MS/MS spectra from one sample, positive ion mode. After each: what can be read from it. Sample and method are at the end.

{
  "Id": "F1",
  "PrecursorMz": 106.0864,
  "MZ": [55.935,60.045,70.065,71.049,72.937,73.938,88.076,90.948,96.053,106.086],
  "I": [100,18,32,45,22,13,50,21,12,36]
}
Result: Ion C4H12NO2+, likely [M+H]+ of C4H11NO2; structure open. Retention 0.8 min.

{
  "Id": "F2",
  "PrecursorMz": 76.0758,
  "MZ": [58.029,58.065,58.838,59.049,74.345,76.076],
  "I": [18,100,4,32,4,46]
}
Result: Ion C3H10NO+, likely [M+H]+ of C3H9NO; structure open. Estimated probability 0.98. Retention 0.8 min.
Possible structures for C3H9NO [M+H]+ (probability): 0.34 Alaninol, CC(N)CO | 0.06 3-Amino-1-propanol, NCCCO | 0.04 1-Amino-2-propanol, CC(O)CN | 0.56 none of these
Assigned peaks: 76.076 = C3H10NO+ precursor | 59.049 = C3H7O+ (NH3 lost) | 58.065 = C3H8N+ (H2O lost)

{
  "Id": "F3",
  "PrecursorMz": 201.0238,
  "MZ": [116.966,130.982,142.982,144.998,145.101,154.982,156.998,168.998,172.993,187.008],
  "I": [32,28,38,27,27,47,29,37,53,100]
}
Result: Losses from the precursor: C2H4 to 172.993, CH4O to 168.998, C2H6O to 154.982. Retention 1.5 min.

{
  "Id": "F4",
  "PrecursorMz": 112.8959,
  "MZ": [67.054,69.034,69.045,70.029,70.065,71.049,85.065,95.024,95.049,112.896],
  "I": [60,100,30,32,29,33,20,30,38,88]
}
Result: Unassigned. Retention 1.9 min.

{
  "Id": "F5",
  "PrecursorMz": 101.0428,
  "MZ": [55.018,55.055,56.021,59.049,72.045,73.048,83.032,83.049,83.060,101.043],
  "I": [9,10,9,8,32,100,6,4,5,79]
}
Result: Ion formula C4H6NO2+; adduct and structure open. The selected precursor is its M+1 isotope peak. Retention 2.4 min.

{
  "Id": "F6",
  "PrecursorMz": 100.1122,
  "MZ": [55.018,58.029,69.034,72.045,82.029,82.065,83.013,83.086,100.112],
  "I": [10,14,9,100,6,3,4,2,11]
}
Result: Tentative composition C6H14N+. Retention 2.4 min.

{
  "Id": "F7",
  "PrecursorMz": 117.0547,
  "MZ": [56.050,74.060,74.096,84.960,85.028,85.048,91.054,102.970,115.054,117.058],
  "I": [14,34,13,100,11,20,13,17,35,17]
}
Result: Tentative composition C5H9O3+. Another ion of the same compound would help confirm this. Retention 2.5 min.

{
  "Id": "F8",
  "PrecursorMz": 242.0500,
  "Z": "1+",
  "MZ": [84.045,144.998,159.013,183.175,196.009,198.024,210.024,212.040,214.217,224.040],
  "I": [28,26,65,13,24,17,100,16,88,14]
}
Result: Losses from the precursor: H2O to 224.040, CH2O to 212.040, CH4O to 210.024, C2H6O to 196.009. Small ions: 84.045 C4H6NO+. Retention 2.5 min.

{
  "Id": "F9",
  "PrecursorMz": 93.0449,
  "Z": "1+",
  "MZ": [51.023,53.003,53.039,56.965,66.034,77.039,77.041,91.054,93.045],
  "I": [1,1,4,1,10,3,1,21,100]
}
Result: Tentative composition C5H5N2+. Retention 2.6 min.

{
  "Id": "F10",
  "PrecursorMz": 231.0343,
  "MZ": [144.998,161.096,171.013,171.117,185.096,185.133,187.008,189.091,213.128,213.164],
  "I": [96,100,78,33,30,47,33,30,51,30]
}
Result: Losses from the precursor: C2H4O2 to 171.013. Retention 2.6 min.

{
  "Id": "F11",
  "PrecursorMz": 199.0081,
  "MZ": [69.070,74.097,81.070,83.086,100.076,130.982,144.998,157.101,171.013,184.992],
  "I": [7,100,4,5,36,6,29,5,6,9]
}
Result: Unassigned. Retention 2.6 min.

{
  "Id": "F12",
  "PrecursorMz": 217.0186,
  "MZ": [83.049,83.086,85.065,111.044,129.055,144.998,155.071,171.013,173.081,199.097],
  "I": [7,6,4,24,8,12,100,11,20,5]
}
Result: Losses from the precursor: CH2O2 to 171.013. Small ions: 129.055 C6H9O3+, 111.044 C6H7O2+, 83.049 C5H7O+. Retention 2.7 min.

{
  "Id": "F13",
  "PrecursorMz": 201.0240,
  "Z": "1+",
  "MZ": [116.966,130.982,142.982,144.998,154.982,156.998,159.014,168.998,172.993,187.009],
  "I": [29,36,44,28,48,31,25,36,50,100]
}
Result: Losses from the precursor: C2H4 to 172.993, CH4O to 168.998, C2H2O to 159.014, C2H6O to 154.982. Retention 2.9 min.

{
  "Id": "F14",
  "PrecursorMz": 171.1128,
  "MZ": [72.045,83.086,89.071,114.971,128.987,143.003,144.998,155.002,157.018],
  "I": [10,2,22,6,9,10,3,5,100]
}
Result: Tentative composition C8H15N2O2+. Some main peaks are unassigned, so the spectrum may be mixed. Retention 3.4 min.

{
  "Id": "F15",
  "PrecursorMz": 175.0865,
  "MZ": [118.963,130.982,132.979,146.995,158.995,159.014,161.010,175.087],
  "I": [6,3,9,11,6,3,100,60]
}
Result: Tentative composition C10H11N2O+. The call may need more than this one scan. Some main peaks are unassigned, so the spectrum may be mixed. Retention 3.5 min.

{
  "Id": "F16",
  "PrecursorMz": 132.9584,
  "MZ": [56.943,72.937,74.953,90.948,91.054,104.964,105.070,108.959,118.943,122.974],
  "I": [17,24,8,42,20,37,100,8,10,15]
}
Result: Likely inorganic or metal-containing ion. Estimated probability 0.80. Retention 3.7 min.

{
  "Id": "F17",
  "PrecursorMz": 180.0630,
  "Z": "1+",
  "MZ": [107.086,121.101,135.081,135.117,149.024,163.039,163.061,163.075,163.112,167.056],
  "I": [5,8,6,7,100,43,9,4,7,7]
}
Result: Tentative composition C7H11NNaO3+. Another ion of the same compound would help confirm this. Some main peaks are unassigned, so the spectrum may be mixed. Retention 5.2 min.

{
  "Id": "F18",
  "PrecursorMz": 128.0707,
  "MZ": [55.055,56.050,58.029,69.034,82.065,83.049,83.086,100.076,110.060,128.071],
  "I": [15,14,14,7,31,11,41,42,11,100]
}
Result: Losses from the precursor: H2O to 110.060, CO to 100.076, CH3NO to 83.049, CH2O2 to 82.065. Small ions: 110.060 C6H8NO+, 100.076 C5H10NO+, 83.049 C5H7O+, 82.065 C5H8N+, 69.034 C4H5O+, 58.029 C2H4NO+, 56.050 C3H6N+, 55.055 C4H7+. Retention 5.9 min.

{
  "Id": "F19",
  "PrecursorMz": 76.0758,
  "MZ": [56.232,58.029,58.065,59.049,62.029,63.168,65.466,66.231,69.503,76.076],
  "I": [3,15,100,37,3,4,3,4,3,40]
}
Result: Ion C3H10NO+, likely [M+H]+ of C3H9NO; structure open. Estimated probability 0.98. Retention 6.5 min.
Possible structures for C3H9NO [M+H]+ (probability): 0.34 Alaninol, CC(N)CO | 0.06 3-Amino-1-propanol, NCCCO | 0.04 1-Amino-2-propanol, CC(O)CN | 0.56 none of these
Assigned peaks: 76.076 = C3H10NO+ precursor | 59.049 = C3H7O+ (NH3 lost) | 58.065 = C3H8N+ (H2O lost)

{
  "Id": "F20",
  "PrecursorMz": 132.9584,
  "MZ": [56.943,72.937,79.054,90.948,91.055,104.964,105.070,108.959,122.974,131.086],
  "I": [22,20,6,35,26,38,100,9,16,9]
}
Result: Likely inorganic or metal-containing ion. Estimated probability 0.80. Retention 7.5 min.

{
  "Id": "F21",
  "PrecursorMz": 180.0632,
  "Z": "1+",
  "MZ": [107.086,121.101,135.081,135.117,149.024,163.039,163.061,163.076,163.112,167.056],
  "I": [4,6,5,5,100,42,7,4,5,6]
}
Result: Tentative composition C7H11NNaO3+. Another ion of the same compound would help confirm this. Some main peaks are unassigned, so the spectrum may be mixed. Retention 8.1 min.

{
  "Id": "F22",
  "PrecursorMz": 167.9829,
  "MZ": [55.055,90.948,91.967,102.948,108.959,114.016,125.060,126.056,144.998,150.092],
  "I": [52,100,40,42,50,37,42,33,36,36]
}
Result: No annotation. Retention 8.2 min.

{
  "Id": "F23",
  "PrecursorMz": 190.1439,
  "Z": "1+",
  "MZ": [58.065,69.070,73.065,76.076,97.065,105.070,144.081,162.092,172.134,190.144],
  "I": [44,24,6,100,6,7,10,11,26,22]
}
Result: Tentatively 6-hydroxy-N-(3-hydroxypropyl)hexanamide, O=C(CCCCCO)NCCCO (C9H19NO3, [M+H]+). Estimated probability 0.65. Retention 8.4 min.
Possible structures for C9H19NO3 [M+H]+ (probability): 0.65 6-hydroxy-N-(3-hydroxypropyl)hexanamide, O=C(CCCCCO)NCCCO | 0.09 6-hydroxy-N-(2-hydroxypropyl)hexanamide, CC(O)CNC(=O)CCCCCO | 0.26 none of these
Assigned peaks: 190.144 = C9H20NO3+ precursor | 172.134 = C9H18NO2+ (H2O lost) | 105.070 = C8H9+ (CH11NO3 lost) | 97.065 = C6H9O+ (C3H11NO2 lost) | 76.076 = C3H10NO+ (C6H10O2 lost) | 73.065 = C4H9O+ (C5H11NO2 lost) | 69.070 = C5H9+ (C4H11NO3 lost) | 58.065 = C3H8N+ (C6H12O3 lost)

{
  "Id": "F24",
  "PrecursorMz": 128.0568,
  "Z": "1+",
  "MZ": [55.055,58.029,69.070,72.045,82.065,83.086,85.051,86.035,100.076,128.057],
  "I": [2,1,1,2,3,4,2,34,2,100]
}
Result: Likely Ammeline, Nc1nc(N)nc(O)n1 (C3H5N5O, [M+H]+). Class: Triazines. Estimated probability 0.73. Retention 9.0 min.
Possible structures for C3H5N5O [M+H]+ (probability): 0.73 Ammeline, Nc1nc(N)nc(O)n1 | 0.27 none of these

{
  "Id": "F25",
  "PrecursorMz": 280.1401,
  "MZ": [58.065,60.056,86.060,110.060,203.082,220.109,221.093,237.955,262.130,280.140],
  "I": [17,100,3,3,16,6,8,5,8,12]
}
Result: Tentative composition C12H18N5O3+. Estimated probability 0.62. Retention 10.2 min.
Assigned peaks: 280.140 = C12H18N5O3+ precursor | 262.130 = C12H16N5O2+ (H2O lost) | 221.093 = C11H13N2O3+ (CH5N3 lost) | 220.109 = C11H14N3O2+ (CH4N2O lost) | 203.082 = C11H11N2O2+ (CH7N3O lost) | 58.065 = C3H8N+

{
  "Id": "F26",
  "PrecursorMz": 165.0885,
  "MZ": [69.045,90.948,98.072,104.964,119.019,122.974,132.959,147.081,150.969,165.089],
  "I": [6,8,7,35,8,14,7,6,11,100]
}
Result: Tentative composition C6H9N6+. The call may need more than this one scan. Retention 10.4 min.

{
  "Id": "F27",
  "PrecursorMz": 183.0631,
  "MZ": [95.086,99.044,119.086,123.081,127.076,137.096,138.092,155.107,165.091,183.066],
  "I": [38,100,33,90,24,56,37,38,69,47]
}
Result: Small ions: 127.076 C7H11O2+, 99.044 C5H7O2+. Retention 10.5 min.

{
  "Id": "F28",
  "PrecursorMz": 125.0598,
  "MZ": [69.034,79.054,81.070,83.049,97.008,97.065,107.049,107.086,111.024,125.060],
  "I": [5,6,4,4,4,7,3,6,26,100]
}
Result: Ion formula C7H9O2+; adduct and structure open. Retention 10.7 min.

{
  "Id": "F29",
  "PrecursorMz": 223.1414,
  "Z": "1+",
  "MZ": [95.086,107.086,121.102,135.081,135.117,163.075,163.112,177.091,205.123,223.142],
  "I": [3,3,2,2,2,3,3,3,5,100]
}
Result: Tentative composition C10H20N2NaO2+. Another ion of the same compound would help confirm this. Retention 11.0 min.

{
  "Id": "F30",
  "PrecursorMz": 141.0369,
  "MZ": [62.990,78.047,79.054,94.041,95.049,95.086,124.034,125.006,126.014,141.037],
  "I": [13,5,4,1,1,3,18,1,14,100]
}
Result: Ion C7H9OS+, likely [M+H]+ of C7H8OS; structure open. Estimated probability 0.81. Retention 11.3 min.
Possible structures for C7H8OS [M+H]+ (probability): 0.45 Methyl phenyl sulfoxide, C[S+]([O-])c1ccccc1 | 0.55 none of these
Assigned peaks: 141.037 = C7H9OS+ precursor | 126.014 = C6H6OS+• | 125.006 = C6H5OS+ (CH4 lost) | 124.034 = C7H8S+• | 95.049 = C6H7O+ (CH2S lost) | 79.054 = C6H7+ (CH2OS lost) | 78.047 = C6H6+• | 62.990 = CH3OS+ (C6H6 lost)

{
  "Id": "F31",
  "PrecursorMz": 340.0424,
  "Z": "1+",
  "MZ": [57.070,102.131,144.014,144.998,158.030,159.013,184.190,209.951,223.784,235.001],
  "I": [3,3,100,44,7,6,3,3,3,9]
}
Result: Candidate ion formulas, none certain: C10H15NO10P+, score 0.21. Retention 11.5 min.

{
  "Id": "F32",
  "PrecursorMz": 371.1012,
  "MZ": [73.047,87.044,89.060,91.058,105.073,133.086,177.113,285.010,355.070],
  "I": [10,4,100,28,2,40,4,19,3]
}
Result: Small ions: 133.086 C6H13O3+, 89.060 C4H9O2+. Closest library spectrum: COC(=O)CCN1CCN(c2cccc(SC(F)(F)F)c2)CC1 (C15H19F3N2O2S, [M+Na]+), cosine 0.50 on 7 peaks; too weak to name it. Retention 11.7 min.

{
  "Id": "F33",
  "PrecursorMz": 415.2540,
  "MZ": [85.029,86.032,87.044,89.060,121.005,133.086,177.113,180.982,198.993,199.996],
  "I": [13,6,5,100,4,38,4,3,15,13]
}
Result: Tentatively Nonaethylene glycol, OCCOCCOCCOCCOCCOCCOCCOCCOCCO (C18H38O10, [M+H]+). Estimated probability 0.61. Retention 12.0 min.
Possible structures for C18H38O10 [M+H]+ (probability): 0.61 Nonaethylene glycol, OCCOCCOCCOCCOCCOCCOCCOCCOCCO | 0.39 none of these
Assigned peaks: 177.113 = C8H17O4+ | 133.086 = C6H13O3+ | 89.060 = C4H9O2+ | 87.044 = C4H7O2+ | 85.029 = C4H5O2+

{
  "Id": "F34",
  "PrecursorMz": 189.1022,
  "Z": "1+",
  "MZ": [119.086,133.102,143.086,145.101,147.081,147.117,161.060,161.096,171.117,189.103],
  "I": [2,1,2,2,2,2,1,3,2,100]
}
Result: Tentative composition C11H13N2O+. Retention 12.1 min.

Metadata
Instrument: Q Exactive HF
Setting: river, Luxembourg monitoring
Material: river surface water
Method: LC-HRMS Q Exactive HF, positive mode
Extract: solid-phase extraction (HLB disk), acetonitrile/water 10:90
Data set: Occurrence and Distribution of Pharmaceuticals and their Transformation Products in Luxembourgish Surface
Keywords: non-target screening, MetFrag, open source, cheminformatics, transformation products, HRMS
